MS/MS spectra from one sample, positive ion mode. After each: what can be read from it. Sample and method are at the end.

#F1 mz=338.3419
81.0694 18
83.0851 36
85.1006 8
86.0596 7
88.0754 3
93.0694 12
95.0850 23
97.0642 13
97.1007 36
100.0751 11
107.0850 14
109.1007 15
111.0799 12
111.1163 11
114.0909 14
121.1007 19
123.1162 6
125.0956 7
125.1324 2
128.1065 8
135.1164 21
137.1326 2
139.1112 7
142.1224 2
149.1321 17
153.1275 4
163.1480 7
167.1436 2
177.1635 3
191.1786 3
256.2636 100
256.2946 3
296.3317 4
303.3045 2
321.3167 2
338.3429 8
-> C22H44NO+; most likely C22H43NO as [M+H]+. No structure assigned. Retention time: 15.7 min.
Peak formulas, by exact mass: 338.3429 C22H44NO+ precursor; 256.2636 C16H34NO+ (loss of C6H10); 163.1480 C12H19+ (loss of C10H25NO); 149.1321 C11H17+ (loss of C11H27NO); 139.1112 C9H15O+ (loss of C13H29N); 135.1164 C10H15+; 128.1065 C7H14NO+; 125.0956 C8H13O+; 123.1162 C9H15+; 121.1007 C9H13+; 114.0909 C6H12NO+; 111.1163 C8H15+; 111.0799 C7H11O+; 109.1007 C8H13+; 107.0850 C8H11+; 100.0751 C5H10NO+; 97.1007 C7H13+; 97.0642 C6H9O+; 95.0850 C7H11+; 93.0694 C7H9+; 86.0596 C4H8NO+; 85.1006 C6H13+; 83.0851 C6H11+; 81.0694 C6H9+

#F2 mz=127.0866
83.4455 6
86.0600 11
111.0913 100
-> C6H11N2O+; most likely C6H10N2O as [M+H]+. No structure assigned. Retention time: 16.4 min.

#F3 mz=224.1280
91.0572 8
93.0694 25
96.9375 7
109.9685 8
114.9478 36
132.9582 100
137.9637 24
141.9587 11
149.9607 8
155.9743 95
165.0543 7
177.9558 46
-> Ion formula probably C12H18NO3+. Much of the strong signal is not assigned to this ion. Retention time: 17.2 min.

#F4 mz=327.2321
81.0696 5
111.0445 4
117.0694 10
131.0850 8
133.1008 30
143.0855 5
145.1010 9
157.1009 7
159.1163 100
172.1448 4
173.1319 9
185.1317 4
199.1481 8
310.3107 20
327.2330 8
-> C22H31O2+; most likely C22H30O2 as [M+H]+. No structure assigned. Class: Prenol lipids. Retention time: 14.9 min.
Peak formulas, by exact mass: 327.2330 C22H31O2+ precursor; 199.1481 C15H19+ (loss of C7H12O2); 185.1317 C14H17+ (loss of C8H14O2); 173.1319 C13H17+ (loss of C9H14O2); 159.1163 C12H15+ (loss of C10H16O2); 157.1009 C12H13+ (loss of C10H18O2); 145.1010 C11H13+ (loss of C11H18O2); 143.0855 C11H11+ (loss of C11H20O2); 133.1008 C10H13+ (loss of C12H18O2); 131.0850 C10H11+ (loss of C12H20O2); 117.0694 C9H9+; 111.0445 C6H7O2+; 81.0696 C6H9+
Structure candidates for C22H30O2 [M+H]+, most likely first: CC(C)c1ccc2c(c1)CCC1C(C)(C=CC(=O)O)CCCC21C (0.32); C=Cc1cc2c(cc1C(C)C)CCC1C(C)(C(=O)O)CCCC21C (0.17); other (0.51)

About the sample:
Acquired on: Orbitrap Fusion
This injection: run type: blank; method: HSS T3 reversed-phase LC, positive ESI, Orbitrap Fusion
Dataset: Sorghum Root Metabolomics
Accession: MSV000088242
